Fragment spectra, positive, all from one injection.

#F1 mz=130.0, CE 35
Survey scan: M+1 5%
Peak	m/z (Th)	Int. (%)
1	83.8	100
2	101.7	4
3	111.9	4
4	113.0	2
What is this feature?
Ion formula probably C5H8NO3+. This spectrum alone may not be enough to confirm it. RT = 7.1 min

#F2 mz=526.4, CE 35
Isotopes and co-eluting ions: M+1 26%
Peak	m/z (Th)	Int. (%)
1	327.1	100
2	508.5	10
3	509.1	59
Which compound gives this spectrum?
Ion formula probably C27H60NO8+. This spectrum alone may not be enough to confirm it. RT = 57.5 min

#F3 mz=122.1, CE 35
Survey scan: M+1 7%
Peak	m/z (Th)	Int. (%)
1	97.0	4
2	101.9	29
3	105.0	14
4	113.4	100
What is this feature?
Ion formula probably C8H12N+. This spectrum alone may not be enough to confirm it. RT = 78.1 min

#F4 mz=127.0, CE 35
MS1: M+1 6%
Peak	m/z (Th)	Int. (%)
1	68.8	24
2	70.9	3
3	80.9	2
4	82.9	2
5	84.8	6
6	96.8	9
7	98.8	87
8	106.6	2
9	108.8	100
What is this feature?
Ion formula probably C6H7O3+. This spectrum alone may not be enough to confirm it. RT = 3.0 min

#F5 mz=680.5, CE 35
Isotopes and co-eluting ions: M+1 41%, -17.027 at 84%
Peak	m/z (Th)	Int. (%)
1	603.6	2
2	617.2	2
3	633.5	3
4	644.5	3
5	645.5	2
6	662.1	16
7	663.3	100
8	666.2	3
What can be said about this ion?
Ion formula probably C42H67NO4P+. This spectrum alone may not be enough to confirm it. RT = 88.5 min

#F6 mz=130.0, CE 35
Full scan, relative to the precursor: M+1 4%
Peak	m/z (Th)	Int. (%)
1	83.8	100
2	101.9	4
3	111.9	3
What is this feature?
Ion formula probably C5H8NO3+. This spectrum alone may not be enough to confirm it. RT = 18.9 min

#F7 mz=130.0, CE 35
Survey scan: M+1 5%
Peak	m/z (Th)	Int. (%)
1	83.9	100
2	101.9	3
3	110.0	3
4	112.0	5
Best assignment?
Ion formula probably C5H8NO3+. This spectrum alone may not be enough to confirm it. RT = 40.1 min

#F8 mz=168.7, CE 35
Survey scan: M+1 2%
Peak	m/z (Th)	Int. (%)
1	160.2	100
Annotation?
Likely multiply charged ion. Another ion of the same compound would help confirm this. Estimated probability 0.90. RT = 11.3 min

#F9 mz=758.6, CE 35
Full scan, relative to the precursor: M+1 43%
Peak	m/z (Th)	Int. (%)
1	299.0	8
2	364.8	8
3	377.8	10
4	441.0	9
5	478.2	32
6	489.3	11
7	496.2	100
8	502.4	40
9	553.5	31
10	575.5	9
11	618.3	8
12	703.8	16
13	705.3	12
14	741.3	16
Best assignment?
Ion formula probably C42H81NO8P+. This spectrum alone may not be enough to confirm it. RT = 71.4 min

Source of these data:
Source given for the study: Solanum lycopersicum
Mass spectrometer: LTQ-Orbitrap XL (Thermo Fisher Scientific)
Sample metadata: organism: Solanum lycopersicum; tissue: fruit; dev stage: stage 2 fruit; isolate: KTP001
Title: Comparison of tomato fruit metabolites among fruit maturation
